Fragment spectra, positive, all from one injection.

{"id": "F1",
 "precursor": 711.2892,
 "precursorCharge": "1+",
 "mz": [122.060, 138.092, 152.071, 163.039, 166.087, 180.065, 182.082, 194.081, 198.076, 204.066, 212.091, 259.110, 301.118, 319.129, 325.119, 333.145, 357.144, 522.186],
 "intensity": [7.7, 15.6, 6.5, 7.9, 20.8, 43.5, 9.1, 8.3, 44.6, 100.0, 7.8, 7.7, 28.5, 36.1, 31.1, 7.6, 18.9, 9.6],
 "label": ["C7H8NO+", "C8H12NO+", "C8H10NO2+", "C9H7O3+", "C9H12NO2+", "C9H10NO3+", "C9H12NO3+", "C10H12NO3+", "C9H12NO4+", "C11H10NO3+", "C10H14NO4+", "", "C16H17N2O4+", "C16H19N2O5+", "C18H17N2O4+", "C17H21N2O5+", "C19H21N2O5+", "C27H28N3O8+ (C8H15NO4 lost)"]}
ID: Tentative composition C35H43N4O12+. This ion alone may not settle the call. (p = 0.57). Retention 2.6 min.

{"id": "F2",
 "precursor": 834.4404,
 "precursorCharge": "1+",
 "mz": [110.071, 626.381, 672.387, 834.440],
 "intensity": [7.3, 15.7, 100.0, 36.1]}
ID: Neutral losses: C6H10O5 to 672.387. Low-mass fragments fit 110.071 C5H8N3+. No confident formula. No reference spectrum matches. Retention 2.5 min.

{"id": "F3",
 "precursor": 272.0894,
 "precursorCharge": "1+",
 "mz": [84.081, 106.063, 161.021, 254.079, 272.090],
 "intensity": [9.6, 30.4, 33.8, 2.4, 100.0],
 "label": ["C5H10N+ (C8H5NaO4 lost)", "C5H9NNa+ (C8H6O4 lost)", "C7H6NaO3+ (C6H9NO lost)", "C13H13NNaO3+ (H2O lost)", "C13H15NNaO4+ (precursor)"]}
ID: Ion C13H15NNaO4+, likely [M+Na]+ of C13H15NO4; structure open. (p = 0.78). Retention 2.6 min.
Ranked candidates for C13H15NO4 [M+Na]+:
  1-(3-hydroxybenzoyl)piperidine-2-carboxylic acid, O=C(O)C1CCCCN1C(=O)c1cccc(O)c1 (17%)
  none of these (83%)

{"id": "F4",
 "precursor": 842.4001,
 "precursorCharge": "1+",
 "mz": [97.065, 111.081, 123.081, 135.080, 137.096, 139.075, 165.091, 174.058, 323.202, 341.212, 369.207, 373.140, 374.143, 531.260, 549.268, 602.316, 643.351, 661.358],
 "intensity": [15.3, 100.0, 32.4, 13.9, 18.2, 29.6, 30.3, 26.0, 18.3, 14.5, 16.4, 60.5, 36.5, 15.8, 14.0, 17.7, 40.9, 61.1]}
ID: Low-mass fragments fit 165.091 C10H13O2+, 137.096 C9H13O+, 135.080 C9H11O+, 123.081 C8H11O+, 111.081 C7H11O+, 97.065 C6H9O+. No confident formula. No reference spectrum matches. Retention 2.7 min.

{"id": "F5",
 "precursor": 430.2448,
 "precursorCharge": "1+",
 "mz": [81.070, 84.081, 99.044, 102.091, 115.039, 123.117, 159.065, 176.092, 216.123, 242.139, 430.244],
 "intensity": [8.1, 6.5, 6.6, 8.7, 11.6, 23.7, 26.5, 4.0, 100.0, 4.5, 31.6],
 "label": ["C6H9+", "C5H10N+ tetrahydropyridinium (piperidine type)", "C5H7O2+", "C5H12NO+", "C5H7O3+", "C9H15+", "C7H11O4+", "C7H14NO4+", "C10H18NO4+", "C12H20NO4+ (C9H16O4 lost)", "C21H36NO8+ (precursor)"]}
ID: Likely COC(=O)CCC(=O)OCCN1C(C)(C)CC(OC(=O)CCC(=O)OC)CC1(C)C (C21H35NO8, [M+H]+). Likely class: Carboxylic acids and derivatives. (p = 0.78). Retention 2.6 min.
Ranked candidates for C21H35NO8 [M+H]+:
  COC(=O)CCC(=O)OCCN1C(C)(C)CC(OC(=O)CCC(=O)OC)CC1(C)C (78%)
  none of these (22%)

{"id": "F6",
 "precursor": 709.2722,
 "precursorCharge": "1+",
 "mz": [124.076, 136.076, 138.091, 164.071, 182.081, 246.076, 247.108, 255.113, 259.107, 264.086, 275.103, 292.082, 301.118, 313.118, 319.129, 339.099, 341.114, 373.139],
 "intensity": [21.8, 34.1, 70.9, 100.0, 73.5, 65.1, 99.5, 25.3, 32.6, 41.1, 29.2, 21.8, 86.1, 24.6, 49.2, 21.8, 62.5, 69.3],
 "label": ["C7H10NO+", "C8H10NO+", "C8H12NO+", "C9H10NO2+", "C9H12NO3+", "C13H12NO4+", "C13H15N2O3+", "C15H15N2O2+", "C14H15N2O3+", "C13H14NO5+", "C14H15N2O4+", "C14H14NO6+", "C16H17N2O4+", "C17H17N2O4+", "C16H19N2O5+", "", "C18H17N2O5+", "C19H21N2O6+"]}
ID: Tentative composition C35H41N4O12+. (p = 0.56). Retention 2.5 min.

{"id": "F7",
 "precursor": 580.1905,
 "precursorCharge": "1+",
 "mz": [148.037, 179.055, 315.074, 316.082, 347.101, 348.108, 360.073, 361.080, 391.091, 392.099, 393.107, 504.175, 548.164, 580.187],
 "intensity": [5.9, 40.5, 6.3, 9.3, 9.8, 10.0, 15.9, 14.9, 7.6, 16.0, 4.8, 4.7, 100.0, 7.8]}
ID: Neutral losses: CH4O to 548.164. Formula candidates: C27H31N3NaO10+, score 0.35. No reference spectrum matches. Retention 2.5 min.

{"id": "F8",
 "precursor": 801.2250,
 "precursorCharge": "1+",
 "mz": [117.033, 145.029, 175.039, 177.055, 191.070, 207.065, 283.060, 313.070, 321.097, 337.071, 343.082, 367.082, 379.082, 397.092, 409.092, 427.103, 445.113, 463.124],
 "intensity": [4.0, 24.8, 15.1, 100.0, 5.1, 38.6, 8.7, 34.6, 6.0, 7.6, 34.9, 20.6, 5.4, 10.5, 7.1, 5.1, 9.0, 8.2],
 "label": ["C8H5O+", "C9H5O2+", "C10H7O3+", "C10H9O3+", "C11H11O3+", "C11H11O4+", "C16H11O5+", "C17H13O6+", "C16H17O7+", "C19H13O6+", "C18H15O7+", "C20H15O7+", "C21H15O7+", "C21H17O8+", "C22H17O8+", "C22H19O9+", "C22H21O10+", "C22H23O11+"]}
ID: Tentatively 6'''-O-Sinapoylsaponarin, COc1cc(C=CC(=O)OCC2OC(Oc3cc4oc(-c5ccc(O)cc5)cc(=O)c4c(O)c3C3OC(CO)C(O)C(O)C3O)C(O)C(O)C2O)cc(OC)c1O or a related isomer (C38H40O19, [M+H]+). Likely class: Flavonoids. (p = 0.52). Retention 2.6 min.
Ranked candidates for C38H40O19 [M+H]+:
  6'''-O-Sinapoylsaponarin, COc1cc(C=CC(=O)OCC2OC(Oc3cc4oc(-c5ccc(O)cc5)cc(=O)c4c(O)c3C3OC(CO)C(O)C(O)C3O)C(O)C(O)C2O)cc(OC)c1O (14%)
  2''-O-(6-sinapoylglucosyl)isovitexin, COc1cc(C=CC(=O)OCC2OC(OC3C(c4c(O)cc5oc(-c6ccc(O)cc6)cc(=O)c5c4O)OC(CO)C(O)C3O)C(O)C(O)C2O)cc(OC)c1O (9%)
  none of these (77%)

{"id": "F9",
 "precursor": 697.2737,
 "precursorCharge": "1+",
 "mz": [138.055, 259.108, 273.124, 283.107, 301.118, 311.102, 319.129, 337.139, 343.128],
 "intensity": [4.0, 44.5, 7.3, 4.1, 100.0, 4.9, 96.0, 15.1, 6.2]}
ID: Formula candidates: C37H42N2NaO10+, score 0.27. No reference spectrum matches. Retention 2.4 min.

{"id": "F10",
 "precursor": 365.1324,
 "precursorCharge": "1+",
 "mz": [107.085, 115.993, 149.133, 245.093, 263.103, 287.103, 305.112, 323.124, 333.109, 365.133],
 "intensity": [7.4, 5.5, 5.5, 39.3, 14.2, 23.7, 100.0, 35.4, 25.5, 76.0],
 "label": ["C8H11+", "", "C11H17+", "C13H13N2O3+ (C4H8O4 lost)", "C13H15N2O4+ (C4H6O3 lost)", "C15H15N2O4+ (C2H6O3 lost)", "C15H17N2O5+ (C2H4O2 lost)", "C15H19N2O6+ (C2H2O lost)", "C16H17N2O6+ (CH4O lost)", "C17H21N2O7+ (precursor)"]}
ID: Ion C17H21N2O7+, likely [M+H]+ of C17H20N2O7; structure open. (p = 0.88). Retention 2.4 min.

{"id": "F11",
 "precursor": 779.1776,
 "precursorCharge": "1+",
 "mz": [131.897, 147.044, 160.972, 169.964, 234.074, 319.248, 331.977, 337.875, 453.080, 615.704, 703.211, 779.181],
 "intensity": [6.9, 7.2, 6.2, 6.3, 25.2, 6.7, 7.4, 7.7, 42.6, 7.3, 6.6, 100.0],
 "label": ["", "C9H7O2+", "C4HO7+", "", "", "", "", "", "C21H18NaO10+", "", "", "C36H36NaO18+ (precursor)"]}
ID: Tentatively Isovitexin 7-O-(6'''-caffeoyl)-glucopyranoside, O=C(C=Cc1ccc(O)c(O)c1)OCC1OC(Oc2cc3oc(-c4ccc(O)cc4)cc(=O)c3c(O)c2C2OC(CO)C(O)C(O)C2O)C(O)C(O)C1O or a related isomer (C36H36O18, [M+Na]+). This scan alone may not settle the call. (p = 0.51). Retention 2.5 min.
Ranked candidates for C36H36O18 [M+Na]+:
  Isovitexin 7-O-(6'''-caffeoyl)-glucopyranoside, O=C(C=Cc1ccc(O)c(O)c1)OCC1OC(Oc2cc3oc(-c4ccc(O)cc4)cc(=O)c3c(O)c2C2OC(CO)C(O)C(O)C2O)C(O)C(O)C1O (9%)
  O=C(C=Cc1ccc(O)c(O)c1)OCC1OC(OC2C(c3c(O)cc4oc(-c5ccc(O)cc5)cc(=O)c4c3O)OC(CO)C(O)C2O)C(O)C(O)C1O (5%)
  none of these (86%)

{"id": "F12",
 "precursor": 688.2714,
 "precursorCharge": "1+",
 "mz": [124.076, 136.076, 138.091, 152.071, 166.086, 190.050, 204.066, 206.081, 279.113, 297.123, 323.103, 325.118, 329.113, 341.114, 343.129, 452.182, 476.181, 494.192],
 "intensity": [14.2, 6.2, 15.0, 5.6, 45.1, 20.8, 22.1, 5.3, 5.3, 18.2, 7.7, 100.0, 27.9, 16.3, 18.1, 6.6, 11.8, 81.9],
 "label": ["C7H10NO+", "C8H10NO+", "C8H12NO+", "C8H10NO2+", "C9H12NO2+", "C10H8NO3+", "C11H10NO3+", "C11H12NO3+", "C17H15N2O2+", "C17H17N2O3+", "C18H15N2O4+", "C18H17N2O4+", "C17H17N2O5+", "C18H17N2O5+", "C18H19N2O5+", "C24H26N3O6+", "C26H26N3O6+", "C26H28N3O7+ (C7H14O6 lost)"]}
ID: Ion C33H42N3O13+, likely [M+H]+ of C33H41N3O13; structure open. (p = 0.72). Retention 2.4 min.

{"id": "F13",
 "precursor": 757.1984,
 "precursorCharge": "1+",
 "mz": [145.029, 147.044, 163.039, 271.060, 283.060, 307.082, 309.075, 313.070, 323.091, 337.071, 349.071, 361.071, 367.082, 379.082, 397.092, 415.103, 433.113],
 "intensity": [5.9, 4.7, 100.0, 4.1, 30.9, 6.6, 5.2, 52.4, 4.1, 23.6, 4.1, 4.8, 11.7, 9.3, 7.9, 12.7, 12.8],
 "label": ["C9H5O2+", "C9H7O2+", "C9H7O3+", "C15H11O5+", "C16H11O5+", "C15H15O7+", "C18H13O5+", "C17H13O6+", "C19H15O5+", "C19H13O6+", "C20H13O6+", "C21H13O6+", "C20H15O7+", "C21H15O7+", "C21H17O8+", "C21H19O9+", "C21H21O10+"]}
ID: Tentatively O=C(C=Cc1ccc(O)c(O)c1)OCC1OC(OC2C(c3c(O)cc4oc(-c5ccc(O)cc5)cc(=O)c4c3O)OC(CO)C(O)C2O)C(O)C(O)C1O or a related isomer (C36H36O18, [M+H]+). Likely class: Flavonoids. (p = 0.53). Retention 2.5 min.
Ranked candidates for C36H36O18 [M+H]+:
  O=C(C=Cc1ccc(O)c(O)c1)OCC1OC(OC2C(c3c(O)cc4oc(-c5ccc(O)cc5)cc(=O)c4c3O)OC(CO)C(O)C2O)C(O)C(O)C1O (23%)
  Isovitexin 7-O-(6'''-caffeoyl)-glucopyranoside, O=C(C=Cc1ccc(O)c(O)c1)OCC1OC(Oc2cc3oc(-c4ccc(O)cc4)cc(=O)c3c(O)c2C2OC(CO)C(O)C(O)C2O)C(O)C(O)C1O (8%)
  none of these (69%)

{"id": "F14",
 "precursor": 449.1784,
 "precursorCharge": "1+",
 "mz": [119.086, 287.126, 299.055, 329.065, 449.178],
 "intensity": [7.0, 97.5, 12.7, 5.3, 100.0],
 "label": ["C9H11+", "C15H20NaO4+ (C6H10O5 lost)", "", "", "C21H30NaO9+ (precursor)"]}
ID: Ion C21H30NaO9+, likely [M+Na]+ of C21H30O9; structure open. (p = 0.78). Retention 2.5 min.

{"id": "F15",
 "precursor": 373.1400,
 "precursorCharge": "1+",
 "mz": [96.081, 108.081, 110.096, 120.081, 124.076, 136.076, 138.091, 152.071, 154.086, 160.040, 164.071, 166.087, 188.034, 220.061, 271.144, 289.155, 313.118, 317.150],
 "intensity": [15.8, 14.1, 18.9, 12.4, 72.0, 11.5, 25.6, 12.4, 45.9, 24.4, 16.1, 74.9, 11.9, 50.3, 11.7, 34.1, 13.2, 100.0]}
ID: Reads as metal adduct ion. (p = 0.62). Retention 2.6 min.

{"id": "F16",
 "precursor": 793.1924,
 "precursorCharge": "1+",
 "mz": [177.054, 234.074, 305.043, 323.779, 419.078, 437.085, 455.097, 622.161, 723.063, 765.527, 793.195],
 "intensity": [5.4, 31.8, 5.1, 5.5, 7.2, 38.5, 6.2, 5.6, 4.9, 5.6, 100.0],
 "label": ["C10H9O3+", "", "C16H10NaO5+", "", "C23H15O8+", "C21H18NaO9+", "", "", "", "", "C37H38NaO18+ (precursor)"]}
ID: Ion C37H38NaO18+, likely [M+Na]+ of C37H38O18; structure open. This scan alone may not settle the call. (p = 0.76). Retention 2.7 min.
Ranked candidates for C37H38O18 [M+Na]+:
  2''-O-(6-feruloylglucosyl)isovitexin, COc1cc(C=CC(=O)OCC2OC(OC3C(c4c(O)cc5oc(-c6ccc(O)cc6)cc(=O)c5c4O)OC(CO)C(O)C3O)C(O)C(O)C2O)ccc1O (20%)
  6'''-Feruloylsaponarin, COc1cc(C=CC(=O)OCC2OC(Oc3cc4oc(-c5ccc(O)cc5)cc(=O)c4c(O)c3C3OC(CO)C(O)C(O)C3O)C(O)C(O)C2O)ccc1O (8%)
  none of these (72%)

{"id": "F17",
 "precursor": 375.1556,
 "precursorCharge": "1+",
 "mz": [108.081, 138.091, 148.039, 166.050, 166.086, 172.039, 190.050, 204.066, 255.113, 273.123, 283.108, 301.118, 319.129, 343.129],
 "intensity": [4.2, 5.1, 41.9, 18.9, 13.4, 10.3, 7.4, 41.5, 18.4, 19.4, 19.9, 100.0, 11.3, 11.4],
 "label": ["C7H10N+", "C8H12NO+", "C8H6NO2+", "C8H8NO3+", "C9H12NO2+", "C10H6NO2+", "C10H8NO3+ (C9H15NO3 lost)", "C11H10NO3+ (C8H13NO3 lost)", "C15H15N2O2+ (C4H8O4 lost)", "C15H17N2O3+ (C4H6O3 lost)", "C16H15N2O3+ (C3H8O3 lost)", "C16H17N2O4+ (C3H6O2 lost)", "C16H19N2O5+ (C3H4O lost)", "C18H19N2O5+ (CH4O lost)"]}
ID: Ion C19H23N2O6+, likely [M+H]+ of C19H22N2O6; structure open. (p = 0.86). Retention 2.7 min.

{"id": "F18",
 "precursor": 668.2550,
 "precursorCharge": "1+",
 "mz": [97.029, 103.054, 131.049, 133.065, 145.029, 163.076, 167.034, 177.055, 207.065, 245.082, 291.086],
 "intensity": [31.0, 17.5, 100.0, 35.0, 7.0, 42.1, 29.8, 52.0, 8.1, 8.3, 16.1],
 "label": ["C5H5O2+", "C8H7+", "C9H7O+", "C9H9O+", "C9H5O2+", "C10H11O2+", "C8H7O4+", "C10H9O3+", "C11H11O4+", "C14H13O4+", "C15H15O6+"]}
ID: Tentative composition C31H42NO15+. (p = 0.51). Retention 2.7 min.

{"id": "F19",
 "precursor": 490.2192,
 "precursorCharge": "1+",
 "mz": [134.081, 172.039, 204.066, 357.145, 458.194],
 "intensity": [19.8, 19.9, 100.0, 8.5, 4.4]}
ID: Low-mass fragments fit 134.081 C5H12NO3+. Formula candidates: C24H32N3O8+, score 0.47. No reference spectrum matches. Retention 2.5 min.

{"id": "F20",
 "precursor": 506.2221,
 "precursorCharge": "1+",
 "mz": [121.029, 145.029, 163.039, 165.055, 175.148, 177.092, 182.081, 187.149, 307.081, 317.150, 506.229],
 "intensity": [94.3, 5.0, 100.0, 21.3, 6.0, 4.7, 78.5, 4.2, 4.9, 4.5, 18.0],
 "label": ["C7H5O2+", "C9H5O2+", "C9H7O3+", "C9H9O3+", "C13H19+", "C11H13O2+", "C9H12NO3+", "C14H19+", "", "", "C22H36NO12+ (precursor)"]}
ID: Tentative composition C22H36NO12+. This scan alone may not settle the call. (p = 0.70). Retention 2.4 min.

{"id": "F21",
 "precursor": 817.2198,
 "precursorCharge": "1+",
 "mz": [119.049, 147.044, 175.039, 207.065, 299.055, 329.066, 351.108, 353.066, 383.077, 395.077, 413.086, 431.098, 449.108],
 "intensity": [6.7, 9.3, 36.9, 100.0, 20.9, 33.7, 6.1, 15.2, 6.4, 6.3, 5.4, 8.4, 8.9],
 "label": ["C8H7O+", "C9H7O2+", "C10H7O3+", "C11H11O4+", "C16H11O6+", "C17H13O7+", "C17H19O8+", "C19H13O7+", "C20H15O8+", "C21H15O8+", "C21H17O9+", "C21H19O10+", "C21H21O11+"]}
ID: Tentatively 7-O-(6-sinapoylglucosyl)isoorientin, COc1cc(C=CC(=O)OCC2OC(Oc3cc4oc(-c5ccc(O)c(O)c5)cc(=O)c4c(O)c3C3OC(CO)C(O)C(O)C3O)C(O)C(O)C2O)cc(OC)c1O or a related isomer (C38H40O20, [M+H]+). Likely class: Flavonoids. (p = 0.53). Retention 2.4 min.
Ranked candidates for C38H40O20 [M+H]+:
  7-O-(6-sinapoylglucosyl)isoorientin, COc1cc(C=CC(=O)OCC2OC(Oc3cc4oc(-c5ccc(O)c(O)c5)cc(=O)c4c(O)c3C3OC(CO)C(O)C(O)C3O)C(O)C(O)C2O)cc(OC)c1O (27%)
  none of these (73%)

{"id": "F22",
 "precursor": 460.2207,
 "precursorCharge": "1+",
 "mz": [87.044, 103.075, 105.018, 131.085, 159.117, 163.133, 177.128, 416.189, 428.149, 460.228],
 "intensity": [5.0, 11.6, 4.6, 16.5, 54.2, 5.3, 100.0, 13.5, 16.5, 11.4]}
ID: Low-mass fragments fit 163.133 C8H19O3+, 159.117 C12H15+, 131.085 C10H11+, 103.075 C5H11O2+. No confident formula. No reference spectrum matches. Retention 2.6 min.

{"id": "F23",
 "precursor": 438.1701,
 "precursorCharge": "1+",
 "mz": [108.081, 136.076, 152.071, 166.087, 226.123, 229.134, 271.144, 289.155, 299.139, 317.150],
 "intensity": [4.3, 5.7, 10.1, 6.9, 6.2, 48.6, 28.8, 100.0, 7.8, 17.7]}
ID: Formula candidates: C20H28N3O6S+, score 0.72. The first would be C20H27N3O6S as [M+H]+. If C20H28N3O6S+: fragments: 317.150 C17H21N2O4+, 299.139 C17H19N2O3+, 289.155 C16H21N2O3+, 271.144 C16H19N2O2+, 229.134 C14H17N2O+, 166.087 C9H12NO2+, 152.071 C8H10NO2+, 136.076 C8H10NO+, 108.081 C7H10N+. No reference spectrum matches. Retention 2.4 min.

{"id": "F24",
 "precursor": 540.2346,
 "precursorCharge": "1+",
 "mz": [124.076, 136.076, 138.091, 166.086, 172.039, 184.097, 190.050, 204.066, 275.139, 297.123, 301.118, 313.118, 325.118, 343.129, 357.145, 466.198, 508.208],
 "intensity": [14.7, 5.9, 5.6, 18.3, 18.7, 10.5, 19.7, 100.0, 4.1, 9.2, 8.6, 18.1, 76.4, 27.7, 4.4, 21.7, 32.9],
 "label": ["C7H10NO+", "C8H10NO+", "C8H12NO+", "C9H12NO2+", "C10H6NO2+", "C9H14NO3+", "C10H8NO3+", "C11H10NO3+", "C15H19N2O3+", "C17H17N2O3+", "C16H17N2O4+", "C17H17N2O4+", "C18H17N2O4+", "C18H19N2O5+ (C10H15NO3 lost)", "C19H21N2O5+ (C9H13NO3 lost)", "C25H28N3O6+ (C3H6O2 lost)", "C27H30N3O7+ (CH4O lost)"]}
ID: Tentative composition C28H34N3O8+. (p = 0.66). Retention 2.7 min.

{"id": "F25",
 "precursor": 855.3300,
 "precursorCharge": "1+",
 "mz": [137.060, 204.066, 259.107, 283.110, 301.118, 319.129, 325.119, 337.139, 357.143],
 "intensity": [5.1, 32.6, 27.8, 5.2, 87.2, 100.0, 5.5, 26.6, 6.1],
 "label": ["C8H9O2+", "C11H10NO3+", "C14H15N2O3+", "", "C16H17N2O4+", "C16H19N2O5+", "C18H17N2O4+", "C16H21N2O6+", ""]}
ID: Tentative composition C41H51N4O16+. (p = 0.77). Retention 2.4 min.

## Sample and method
Source: Cucumis melo
Instrument: Q Exactive
Material: leaf 6
Treatment: Bacillus FZB42
Study: bacterized plants
